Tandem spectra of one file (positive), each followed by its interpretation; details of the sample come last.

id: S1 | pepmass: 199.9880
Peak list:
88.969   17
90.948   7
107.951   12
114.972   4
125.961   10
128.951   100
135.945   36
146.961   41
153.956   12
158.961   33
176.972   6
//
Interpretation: Likely inorganic or metal-containing ion. Estimated probability 0.80. RT 1.1 min.

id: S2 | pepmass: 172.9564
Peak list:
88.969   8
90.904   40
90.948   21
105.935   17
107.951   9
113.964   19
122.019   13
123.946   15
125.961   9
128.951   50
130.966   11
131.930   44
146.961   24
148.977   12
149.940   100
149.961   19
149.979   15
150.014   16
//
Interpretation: Likely inorganic or metal-containing ion. Estimated probability 0.80. RT 1.1 min.

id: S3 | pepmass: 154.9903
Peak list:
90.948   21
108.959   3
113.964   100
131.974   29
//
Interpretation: Likely inorganic or metal-containing ion. Estimated probability 0.80. RT 1.1 min.

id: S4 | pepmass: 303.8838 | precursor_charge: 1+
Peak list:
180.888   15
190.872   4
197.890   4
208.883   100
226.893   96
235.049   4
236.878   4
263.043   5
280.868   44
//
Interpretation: Likely inorganic or metal-containing ion. Estimated probability 0.80. RT 1.1 min.

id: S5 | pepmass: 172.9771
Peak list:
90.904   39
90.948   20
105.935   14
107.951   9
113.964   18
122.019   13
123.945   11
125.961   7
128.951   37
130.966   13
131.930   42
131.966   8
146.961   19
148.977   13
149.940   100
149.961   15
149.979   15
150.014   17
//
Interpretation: Likely inorganic or metal-containing ion. Estimated probability 0.80. RT 1.1 min.

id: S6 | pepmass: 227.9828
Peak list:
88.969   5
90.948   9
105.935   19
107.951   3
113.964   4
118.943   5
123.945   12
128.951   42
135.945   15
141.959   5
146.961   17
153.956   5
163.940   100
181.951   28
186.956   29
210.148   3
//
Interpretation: Likely inorganic or metal-containing ion. Estimated probability 0.80. RT 1.1 min.

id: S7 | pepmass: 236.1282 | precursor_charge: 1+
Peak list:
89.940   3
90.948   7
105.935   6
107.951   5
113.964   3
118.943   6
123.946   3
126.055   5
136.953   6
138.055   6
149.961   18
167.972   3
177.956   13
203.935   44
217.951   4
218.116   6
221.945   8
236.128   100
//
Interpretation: Composition C13H18NO3+; not identified further. A better scan would help confirm this. RT 1.1 min.

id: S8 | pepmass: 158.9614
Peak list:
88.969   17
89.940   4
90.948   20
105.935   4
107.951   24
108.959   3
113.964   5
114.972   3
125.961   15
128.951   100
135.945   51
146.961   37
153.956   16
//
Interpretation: Likely inorganic or metal-containing ion. Estimated probability 0.80. RT 1.1 min.

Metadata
Source given for the study: environmental samples
MS platform: Q Exactive
Preparation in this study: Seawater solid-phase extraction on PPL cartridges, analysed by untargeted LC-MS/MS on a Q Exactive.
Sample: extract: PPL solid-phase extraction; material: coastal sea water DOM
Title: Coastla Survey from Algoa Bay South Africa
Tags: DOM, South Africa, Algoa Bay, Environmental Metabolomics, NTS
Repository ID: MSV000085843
